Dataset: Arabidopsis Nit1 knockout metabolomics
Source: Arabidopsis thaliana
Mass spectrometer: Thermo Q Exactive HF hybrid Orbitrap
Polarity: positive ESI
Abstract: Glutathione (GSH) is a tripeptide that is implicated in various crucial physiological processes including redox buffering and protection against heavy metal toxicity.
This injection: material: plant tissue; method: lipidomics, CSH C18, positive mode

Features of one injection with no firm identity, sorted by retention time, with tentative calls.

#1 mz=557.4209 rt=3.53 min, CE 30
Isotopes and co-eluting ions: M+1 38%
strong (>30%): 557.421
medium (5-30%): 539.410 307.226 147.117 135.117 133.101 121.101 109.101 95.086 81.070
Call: Tentative composition C35H57O5+.
Peak formulas, by exact mass: 81.070 C6H9+; 95.086 C7H11+; 109.101 C8H13+; 121.101 C9H13+; 133.101 C10H13+; 135.117 C10H15+; 147.117 C11H15+; 539.410 C35H55O4+ (H2O lost); 557.421 precursor

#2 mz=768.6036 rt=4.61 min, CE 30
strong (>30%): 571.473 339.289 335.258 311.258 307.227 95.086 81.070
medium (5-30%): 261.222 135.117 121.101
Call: Small ions: 135.117 C10H15+, 121.101 C9H13+, 95.086 C7H11+, 81.070 C6H9+.

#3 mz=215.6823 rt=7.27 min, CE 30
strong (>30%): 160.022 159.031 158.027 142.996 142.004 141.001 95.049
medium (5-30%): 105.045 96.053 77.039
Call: Unassigned. The spectrum may be mixed.
